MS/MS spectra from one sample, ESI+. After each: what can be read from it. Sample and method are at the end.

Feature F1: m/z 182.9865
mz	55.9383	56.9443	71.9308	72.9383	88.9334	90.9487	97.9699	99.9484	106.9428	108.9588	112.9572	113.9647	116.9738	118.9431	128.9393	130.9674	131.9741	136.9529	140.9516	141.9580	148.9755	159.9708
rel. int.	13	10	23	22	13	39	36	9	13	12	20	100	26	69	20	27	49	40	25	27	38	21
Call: Likely inorganic or metal-containing ion. (p = 0.80). Retention 12.5 min.

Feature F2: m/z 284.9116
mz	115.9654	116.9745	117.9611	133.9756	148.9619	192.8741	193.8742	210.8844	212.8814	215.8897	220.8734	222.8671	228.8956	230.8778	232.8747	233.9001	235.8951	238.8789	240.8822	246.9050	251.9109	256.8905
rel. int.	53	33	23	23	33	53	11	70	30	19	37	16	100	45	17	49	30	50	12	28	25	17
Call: Likely inorganic or metal-containing ion. (p = 0.80). Retention 11.6 min.

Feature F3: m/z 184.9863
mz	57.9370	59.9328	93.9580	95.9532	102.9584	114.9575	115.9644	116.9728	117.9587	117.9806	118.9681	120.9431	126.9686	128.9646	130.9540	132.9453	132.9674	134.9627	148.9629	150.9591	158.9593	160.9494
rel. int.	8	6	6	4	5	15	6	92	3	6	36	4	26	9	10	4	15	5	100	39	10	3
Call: Likely inorganic or metal-containing ion. (p = 0.80). Retention 11.6 min.

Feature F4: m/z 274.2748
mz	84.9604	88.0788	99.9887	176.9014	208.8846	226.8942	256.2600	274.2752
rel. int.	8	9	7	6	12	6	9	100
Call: Tentative composition C16H36NO2+. Retention 12.2 min.

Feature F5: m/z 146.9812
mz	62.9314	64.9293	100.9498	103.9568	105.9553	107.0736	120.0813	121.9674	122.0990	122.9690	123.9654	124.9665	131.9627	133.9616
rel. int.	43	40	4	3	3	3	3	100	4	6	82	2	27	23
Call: Likely inorganic or metal-containing ion. (p = 0.80). Retention 12.1 min.

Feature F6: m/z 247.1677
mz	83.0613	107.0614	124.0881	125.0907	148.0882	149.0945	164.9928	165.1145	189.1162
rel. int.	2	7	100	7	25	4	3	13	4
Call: Tentative composition C12H19N6+. The call may need more than this one scan. Retention 12.2 min.

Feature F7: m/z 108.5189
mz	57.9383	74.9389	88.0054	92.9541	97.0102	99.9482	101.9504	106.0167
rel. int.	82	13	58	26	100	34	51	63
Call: Likely inorganic or metal-containing ion. A better scan would help confirm this. (p = 0.74). Retention 12.2 min.

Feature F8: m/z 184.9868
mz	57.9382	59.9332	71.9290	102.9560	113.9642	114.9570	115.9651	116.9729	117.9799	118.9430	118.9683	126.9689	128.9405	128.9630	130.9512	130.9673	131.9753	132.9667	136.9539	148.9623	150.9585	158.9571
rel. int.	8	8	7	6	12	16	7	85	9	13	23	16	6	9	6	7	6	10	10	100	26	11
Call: Likely inorganic or metal-containing ion. (p = 0.80). Retention 12.2 min.

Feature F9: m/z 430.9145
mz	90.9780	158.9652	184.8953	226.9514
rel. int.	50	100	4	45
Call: Likely inorganic or metal-containing ion. (p = 0.80). Retention 12.2 min.

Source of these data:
Species: Mus musculus
MS platform: impact
Method: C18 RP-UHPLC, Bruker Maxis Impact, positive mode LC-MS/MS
Tags: GNPS, Metabolomics, mus musculus
